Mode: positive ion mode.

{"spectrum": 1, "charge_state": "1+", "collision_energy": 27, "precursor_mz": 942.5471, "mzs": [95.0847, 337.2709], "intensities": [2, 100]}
Best ion formula, uncertain: C45H86NO15P2+. This ion alone may not settle the call. Confidence 0.89. RT = 503 s.
Assigned peaks: m/z 337.2709 C21H37O3+

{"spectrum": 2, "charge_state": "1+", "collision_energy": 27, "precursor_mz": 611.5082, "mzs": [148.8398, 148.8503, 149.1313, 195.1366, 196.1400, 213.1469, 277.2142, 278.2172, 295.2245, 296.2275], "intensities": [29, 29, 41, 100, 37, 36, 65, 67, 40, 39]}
Ion C36H68NO6+, likely [M+NH4]+ of C36H64O6; structure open. The selected precursor is its M+1 isotope peak. Confidence 0.71. RT = 494 s

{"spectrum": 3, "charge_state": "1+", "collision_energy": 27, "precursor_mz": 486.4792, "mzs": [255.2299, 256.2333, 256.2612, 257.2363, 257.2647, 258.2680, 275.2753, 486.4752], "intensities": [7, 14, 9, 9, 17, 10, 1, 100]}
Best ion formula, uncertain: C30H62NO3+. The selected precursor is its M+2 isotope peak. RT = 501 s

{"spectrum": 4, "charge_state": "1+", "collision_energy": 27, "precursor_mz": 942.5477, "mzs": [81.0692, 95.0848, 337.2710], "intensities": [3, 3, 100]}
Best ion formula, uncertain: C45H86NO15P2+. This ion alone may not settle the call. Confidence 0.89. RT = 495 s.
Assigned peaks: m/z 337.2710 C21H37O3+

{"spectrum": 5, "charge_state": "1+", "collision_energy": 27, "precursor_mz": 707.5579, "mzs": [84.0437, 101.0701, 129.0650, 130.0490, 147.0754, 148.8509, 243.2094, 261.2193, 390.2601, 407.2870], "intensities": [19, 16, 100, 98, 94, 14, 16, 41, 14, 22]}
Best ion formula, uncertain: C41H75N2O7+. Confidence 0.59. RT = 502 s.
Assigned peaks: m/z 84.0437 C4H6NO+; m/z 101.0701 C4H9N2O+; m/z 129.0650 C5H9N2O2+; m/z 130.0490 C5H8NO3+; m/z 147.0754 C5H11N2O3+; m/z 243.2094 C18H27+; m/z 261.2193 C18H29O+; m/z 390.2601 C23H36NO4+; m/z 407.2870 C23H39N2O4+

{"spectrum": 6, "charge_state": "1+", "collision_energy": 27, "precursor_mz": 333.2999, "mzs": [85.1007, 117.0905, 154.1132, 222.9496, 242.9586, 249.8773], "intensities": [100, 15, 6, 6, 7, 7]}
Best ion formula, uncertain: C19H41O4+. Confidence 0.78. RT = 502 s.
Ranked candidates for C19H40O4 [M+H]+: 0.10 2-[2-[2-(2-propylheptoxy)propoxy]propoxy]propan-1-ol, CCCCCC(CCC)COC(C)COC(C)COC(C)CO; 0.03 2-[2-(2-decoxypropoxy)propoxy]propan-1-ol, CCCCCCCCCCOC(C)COC(C)COC(C)CO; 0.87 other
Assigned peaks: m/z 85.1007 C6H13+; m/z 117.0905 C6H13O2+

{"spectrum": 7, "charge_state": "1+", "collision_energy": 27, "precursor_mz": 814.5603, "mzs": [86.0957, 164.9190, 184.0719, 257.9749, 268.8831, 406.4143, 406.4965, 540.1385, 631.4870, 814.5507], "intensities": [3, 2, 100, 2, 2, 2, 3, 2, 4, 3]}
Best ion formula, uncertain: C42H82NNaO10P+. This ion alone may not settle the call. Confidence 0.82. RT = 496 s

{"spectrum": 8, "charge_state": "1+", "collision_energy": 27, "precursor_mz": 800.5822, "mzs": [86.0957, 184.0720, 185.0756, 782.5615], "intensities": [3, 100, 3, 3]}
Best ion formula, uncertain: C44H83NO9P+. Likely class: Glycerophospholipids. Confidence 0.88. RT = 496 s.
Assigned peaks: m/z 184.0720 C5H15NO4P+

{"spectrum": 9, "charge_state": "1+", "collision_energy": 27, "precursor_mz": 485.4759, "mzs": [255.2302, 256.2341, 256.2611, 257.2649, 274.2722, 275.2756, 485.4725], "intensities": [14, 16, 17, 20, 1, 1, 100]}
Ion formula C30H62NO3+; adduct and structure open. The selected precursor is its M+1 isotope peak. RT = 500 s

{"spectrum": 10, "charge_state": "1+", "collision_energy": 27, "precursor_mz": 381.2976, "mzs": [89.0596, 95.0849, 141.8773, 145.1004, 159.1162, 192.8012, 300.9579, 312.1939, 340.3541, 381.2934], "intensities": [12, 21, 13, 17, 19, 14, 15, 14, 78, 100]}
By mass alone: 159.1162 C12H15+, 145.1004 C11H13+, 95.0849 C7H11+, 89.0596 C4H9O2+. RT = 494 s

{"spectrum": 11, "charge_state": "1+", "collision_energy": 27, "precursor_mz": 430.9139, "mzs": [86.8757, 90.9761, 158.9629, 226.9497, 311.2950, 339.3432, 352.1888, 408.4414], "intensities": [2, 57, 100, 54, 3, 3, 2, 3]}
Probably not a sample metabolite as such: salt cluster ion, C6H6O12Na7+. Confidence 0.84. RT = 497 s

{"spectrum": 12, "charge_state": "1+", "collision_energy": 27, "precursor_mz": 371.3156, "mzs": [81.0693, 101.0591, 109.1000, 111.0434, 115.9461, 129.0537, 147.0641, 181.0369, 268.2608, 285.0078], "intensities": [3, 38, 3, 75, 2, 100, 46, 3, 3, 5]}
Likely Di(2-ethylhexyl) adipate, CCCCC(CC)COC(=O)CCCCC(=O)OCC(CC)CCCC (C22H42O4, [M+H]+). Likely class: Fatty Acyls. Confidence 0.76. RT = 502 s.
Ranked candidates for C22H42O4 [M+H]+: 0.76 Di(2-ethylhexyl) adipate, CCCCC(CC)COC(=O)CCCCC(=O)OCC(CC)CCCC; 0.07 Dioctyl adipate, CCCCCCCCOC(=O)CCCCC(=O)OCCCCCCCC; 0.17 other
Assigned peaks: m/z 101.0591 C5H9O2+; m/z 111.0434 C6H7O2+; m/z 129.0537 C6H9O3+; m/z 147.0641 C6H11O4+

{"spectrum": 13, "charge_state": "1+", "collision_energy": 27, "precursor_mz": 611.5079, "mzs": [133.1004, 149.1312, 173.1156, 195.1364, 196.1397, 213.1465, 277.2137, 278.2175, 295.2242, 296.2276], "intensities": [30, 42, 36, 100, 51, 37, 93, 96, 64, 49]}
Ion C36H68NO6+, likely [M+NH4]+ of C36H64O6; structure open. The selected precursor is its M+1 isotope peak. Confidence 0.88. RT = 502 s

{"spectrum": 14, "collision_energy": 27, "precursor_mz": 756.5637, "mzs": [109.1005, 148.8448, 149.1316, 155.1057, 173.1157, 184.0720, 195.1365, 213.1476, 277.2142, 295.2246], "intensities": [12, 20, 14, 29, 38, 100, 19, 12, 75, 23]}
By mass alone: 155.1057 C9H15O2+, 149.1316 C11H17+, 109.1005 C8H13+. RT = 496 s

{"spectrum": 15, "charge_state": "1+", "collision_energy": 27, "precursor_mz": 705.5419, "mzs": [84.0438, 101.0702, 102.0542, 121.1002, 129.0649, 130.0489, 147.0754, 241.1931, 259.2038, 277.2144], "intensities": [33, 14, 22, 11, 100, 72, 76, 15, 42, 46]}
By mass alone: 147.0754 C5H11N2O3+, 130.0489 C5H8NO3+, 129.0649 C5H9N2O2+, 121.1002 C9H13+, 102.0542 C4H8NO2+, 101.0702 C4H9N2O+, 84.0438 C4H6NO+. RT = 503 s

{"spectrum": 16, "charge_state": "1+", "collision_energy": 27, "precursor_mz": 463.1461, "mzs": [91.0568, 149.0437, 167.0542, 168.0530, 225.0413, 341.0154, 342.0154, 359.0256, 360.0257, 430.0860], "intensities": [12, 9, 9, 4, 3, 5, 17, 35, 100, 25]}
Likely siloxane background ion. This scan alone may not settle the call. Confidence 0.93. RT = 501 s

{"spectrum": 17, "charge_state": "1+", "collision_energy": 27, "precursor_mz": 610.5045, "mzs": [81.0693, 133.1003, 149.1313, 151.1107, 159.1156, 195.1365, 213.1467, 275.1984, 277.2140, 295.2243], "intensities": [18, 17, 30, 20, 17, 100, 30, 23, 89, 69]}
Ion C36H68NO6+, likely [M+NH4]+ of C36H64O6; structure open. Confidence 0.76. RT = 501 s.
Assigned peaks: m/z 81.0693 C6H9+; m/z 133.1003 C10H13+; m/z 149.1313 C11H17+; m/z 151.1107 C10H15O+; m/z 159.1156 C12H15+; m/z 195.1365 C12H19O2+; m/z 213.1467 C12H21O3+; m/z 275.1984 C18H27O2+; m/z 277.2140 C18H29O2+; m/z 295.2243 C18H31O3+

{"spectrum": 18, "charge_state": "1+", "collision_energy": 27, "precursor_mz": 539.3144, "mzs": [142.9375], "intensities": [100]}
Formula candidates: C30H52O2PS2+ 0.76. RT = 501 s

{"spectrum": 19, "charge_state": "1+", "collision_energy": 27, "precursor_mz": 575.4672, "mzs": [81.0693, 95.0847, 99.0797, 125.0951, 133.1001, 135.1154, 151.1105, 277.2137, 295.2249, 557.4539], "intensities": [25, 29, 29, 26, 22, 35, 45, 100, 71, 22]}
Best ion formula, uncertain: C36H63O5+. This scan alone may not settle the call. Confidence 0.76. RT = 504 s.
Assigned peaks: m/z 81.0693 C6H9+; m/z 95.0847 C7H11+; m/z 99.0797 C6H11O+; m/z 125.0951 C8H13O+; m/z 133.1001 C10H13+; m/z 135.1154 C10H15+; m/z 151.1105 C10H15O+; m/z 277.2137 C18H29O2+; m/z 295.2249 C18H31O3+; m/z 557.4539 C36H61O4+

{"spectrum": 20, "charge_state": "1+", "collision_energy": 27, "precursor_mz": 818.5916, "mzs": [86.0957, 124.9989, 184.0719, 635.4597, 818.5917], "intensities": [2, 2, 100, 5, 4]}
Likely the lipid PC 36:2;O2 (C44H84NO10P, [M+H]+). Confidence 0.82. RT = 499 s.
Assigned peaks: m/z 184.0719 C5H15NO4P+; m/z 635.4597 C34H68O8P+; m/z 818.5917 C44H85NO10P+ (precursor)

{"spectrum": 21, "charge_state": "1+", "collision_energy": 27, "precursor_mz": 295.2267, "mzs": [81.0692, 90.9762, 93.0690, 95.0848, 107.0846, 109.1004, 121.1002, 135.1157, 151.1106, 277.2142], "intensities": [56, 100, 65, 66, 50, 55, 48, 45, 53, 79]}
Ion C18H31O3+, likely [M+H]+ of C18H30O3; structure open. Confidence 0.81. RT = 496 s.
Assigned peaks: m/z 81.0692 C6H9+; m/z 93.0690 C7H9+; m/z 95.0848 C7H11+; m/z 107.0846 C8H11+; m/z 109.1004 C8H13+; m/z 121.1002 C9H13+; m/z 135.1157 C10H15+; m/z 151.1106 C10H15O+; m/z 277.2142 C18H29O2+

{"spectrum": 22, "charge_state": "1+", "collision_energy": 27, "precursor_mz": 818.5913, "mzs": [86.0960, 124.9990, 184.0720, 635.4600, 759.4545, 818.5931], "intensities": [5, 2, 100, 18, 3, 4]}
Likely the lipid PC 36:2;O2 (C44H84NO10P, [M+H]+). Confidence 0.80. RT = 505 s.
Assigned peaks: m/z 86.0960 C5H12N+; m/z 184.0720 C5H15NO4P+; m/z 635.4600 C34H68O8P+; m/z 818.5931 C44H85NO10P+ (precursor)

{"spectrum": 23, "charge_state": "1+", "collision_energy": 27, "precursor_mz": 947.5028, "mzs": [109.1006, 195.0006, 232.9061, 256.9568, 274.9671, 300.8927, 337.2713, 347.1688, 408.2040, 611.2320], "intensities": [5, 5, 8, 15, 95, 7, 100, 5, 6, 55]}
Tentatively CCCCCC=CCC=CCCCCCCCC(=O)OCC(O)COP(=O)(O)OCC(O)COP(=O)(O)OCC(O)COC(=O)CCCCCCCC=CCC=CCCCCC or a related isomer (C45H82O15P2, [M+Na]+). Confidence 0.65. RT = 505 s.
Ranked candidates for C45H82O15P2 [M+Na]+: 0.65 CCCCCC=CCC=CCCCCCCCC(=O)OCC(O)COP(=O)(O)OCC(O)COP(=O)(O)OCC(O)COC(=O)CCCCCCCC=CCC=CCCCCC; 0.35 other
Assigned peaks: m/z 109.1006 C8H13+; m/z 256.9568 C3H8NaO8P2+; m/z 274.9671 C3H10NaO9P2+; m/z 337.2713 C21H37O3+; m/z 347.1688 C16H27O8+

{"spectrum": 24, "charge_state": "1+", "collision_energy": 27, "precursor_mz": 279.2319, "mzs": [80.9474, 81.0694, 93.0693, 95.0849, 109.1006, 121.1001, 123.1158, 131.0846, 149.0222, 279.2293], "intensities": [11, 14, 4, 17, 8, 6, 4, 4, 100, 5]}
Ion formula C18H31O2+; adduct and structure open. Some main peaks are unassigned, so the spectrum may be mixed. RT = 499 s

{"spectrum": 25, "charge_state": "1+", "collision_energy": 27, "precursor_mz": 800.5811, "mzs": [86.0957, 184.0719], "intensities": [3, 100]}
Best ion formula, uncertain: C44H83NO9P+. Likely class: Glycerophospholipids. Confidence 0.88. RT = 504 s.
Assigned peaks: m/z 184.0719 C5H15NO4P+

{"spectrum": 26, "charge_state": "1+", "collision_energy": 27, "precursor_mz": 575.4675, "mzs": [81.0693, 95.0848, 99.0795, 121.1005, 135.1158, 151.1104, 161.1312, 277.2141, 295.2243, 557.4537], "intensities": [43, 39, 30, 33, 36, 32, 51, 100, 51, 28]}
Best ion formula, uncertain: C36H63O5+. This scan alone may not settle the call. Confidence 0.76. RT = 496 s.
Assigned peaks: m/z 81.0693 C6H9+; m/z 95.0848 C7H11+; m/z 99.0795 C6H11O+; m/z 121.1005 C9H13+; m/z 135.1158 C10H15+; m/z 151.1104 C10H15O+; m/z 161.1312 C12H17+; m/z 277.2141 C18H29O2+; m/z 295.2243 C18H31O3+; m/z 557.4537 C36H61O4+

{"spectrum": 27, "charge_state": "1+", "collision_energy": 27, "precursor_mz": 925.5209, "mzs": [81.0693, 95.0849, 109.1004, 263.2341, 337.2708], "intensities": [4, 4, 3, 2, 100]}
[M+H]+ of C45H82O15P2; probably DLCL 36:4, CCCCCC=CC=CCCCCCCCCC(=O)OCC(O)COP(=O)(O)OCC(O)COP(=O)(O)OCC(O)COC(=O)CCCCCCCCC=CC=CCCCCC or a near isomer. Likely class: Glycerophospholipids. Confidence 0.74. RT = 501 s.
Ranked candidates for C45H82O15P2 [M+H]+: 0.40 DLCL 36:4, CCCCCC=CC=CCCCCCCCCC(=O)OCC(O)COP(=O)(O)OCC(O)COP(=O)(O)OCC(O)COC(=O)CCCCCCCCC=CC=CCCCCC; 0.60 other
Assigned peaks: m/z 81.0693 C6H9+; m/z 337.2708 C21H37O3+

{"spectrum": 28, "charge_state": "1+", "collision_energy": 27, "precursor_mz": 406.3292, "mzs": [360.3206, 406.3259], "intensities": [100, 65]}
Best ion formula, uncertain: C23H45NNaO3+. Confidence 0.51. RT = 501 s.
Ranked candidates for C23H45NO3 [M+Na]+: 0.26 Serinolamide A, CCCCCCCCCCCCCC=CCCC(=O)N(C)C(CO)COC; 0.74 other
Assigned peaks: m/z 360.3206 C22H43NNaO+; m/z 406.3259 C23H45NNaO3+ (precursor)

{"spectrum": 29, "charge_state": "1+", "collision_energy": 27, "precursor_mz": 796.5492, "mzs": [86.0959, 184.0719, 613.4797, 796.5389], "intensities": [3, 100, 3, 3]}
Best ion formula, uncertain: C42H80NNaO9P+. Likely class: Glycerophospholipids. This ion alone may not settle the call. Confidence 0.77. RT = 504 s

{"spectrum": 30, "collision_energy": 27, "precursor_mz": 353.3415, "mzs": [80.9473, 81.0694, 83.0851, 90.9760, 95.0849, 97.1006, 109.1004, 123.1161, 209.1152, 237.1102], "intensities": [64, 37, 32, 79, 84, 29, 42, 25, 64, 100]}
Ion C23H45O2+, likely [M+H]+ of C23H44O2; structure open. Confidence 0.77. RT = 499 s.
Ranked candidates for C23H44O2 [M+H]+: 0.11 tricosane-2,21-dione, CCC(=O)CCCCCCCCCCCCCCCCCCC(C)=O; 0.89 other
Assigned peaks: m/z 81.0694 C6H9+; m/z 83.0851 C6H11+; m/z 95.0849 C7H11+; m/z 97.1006 C7H13+; m/z 109.1004 C8H13+; m/z 123.1161 C9H15+

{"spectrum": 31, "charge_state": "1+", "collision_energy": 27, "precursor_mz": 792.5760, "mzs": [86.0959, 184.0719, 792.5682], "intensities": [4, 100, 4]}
Likely the lipid PC 34:1;O2 (C42H82NO10P, [M+H]+). Confidence 0.71. RT = 496 s.
Assigned peaks: m/z 86.0959 C5H12N+; m/z 184.0719 C5H15NO4P+; m/z 792.5682 C42H83NO10P+ (precursor)

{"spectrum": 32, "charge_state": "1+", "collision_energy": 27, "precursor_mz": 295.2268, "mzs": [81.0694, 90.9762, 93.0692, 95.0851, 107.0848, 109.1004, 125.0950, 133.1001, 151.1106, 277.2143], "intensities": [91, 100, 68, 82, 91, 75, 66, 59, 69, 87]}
Ion formula C18H31O3+; adduct and structure open. Confidence 1.00. RT = 505 s.
Assigned peaks: m/z 81.0694 C6H9+; m/z 93.0692 C7H9+; m/z 95.0851 C7H11+; m/z 107.0848 C8H11+; m/z 109.1004 C8H13+; m/z 125.0950 C8H13O+; m/z 133.1001 C10H13+; m/z 151.1106 C10H15O+; m/z 277.2143 C18H29O2+

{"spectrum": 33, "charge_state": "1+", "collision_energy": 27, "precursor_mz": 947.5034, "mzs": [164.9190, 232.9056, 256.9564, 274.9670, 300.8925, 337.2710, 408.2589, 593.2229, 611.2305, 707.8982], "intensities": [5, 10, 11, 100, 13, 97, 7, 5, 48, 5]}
Tentatively CCCCCC=CCC=CCCCCCCCC(=O)OCC(O)COP(=O)(O)OCC(O)COP(=O)(O)OCC(O)COC(=O)CCCCCCCC=CCC=CCCCCC or a related isomer (C45H82O15P2, [M+Na]+). Confidence 0.65. RT = 497 s.
Ranked candidates for C45H82O15P2 [M+Na]+: 0.65 CCCCCC=CCC=CCCCCCCCC(=O)OCC(O)COP(=O)(O)OCC(O)COP(=O)(O)OCC(O)COC(=O)CCCCCCCC=CCC=CCCCCC; 0.35 other
Assigned peaks: m/z 256.9564 C3H8NaO8P2+; m/z 274.9670 C3H10NaO9P2+; m/z 337.2710 C21H37O3+; m/z 611.2305 C24H46NaO12P2+

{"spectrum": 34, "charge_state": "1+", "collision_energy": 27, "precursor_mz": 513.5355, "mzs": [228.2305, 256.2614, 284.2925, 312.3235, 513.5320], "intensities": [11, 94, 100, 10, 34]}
Formula candidates: C32H69N2O2+ 0.62. Top candidate: [M+H]+ of C32H68N2O2. Under C32H69N2O2+: assigned ions: 312.3235 C20H42NO+, 284.2925 C18H38NO+, 256.2614 C16H34NO+, 228.2305 C14H30NO+. RT = 503 s

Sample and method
Species: Helicoverpa armigera
Instrument: Thermo Fusion Tribrid Orbitrap
Treatment: artificial diet (control)
Medium: artificial diet
Time: late response (48 h)
Method: positive mode
Material: whole larvae
Sample: chromatography: Reversed phase; ACQUITY UPLC HSS T3 (100 x 2.1mm,1.8um)
Data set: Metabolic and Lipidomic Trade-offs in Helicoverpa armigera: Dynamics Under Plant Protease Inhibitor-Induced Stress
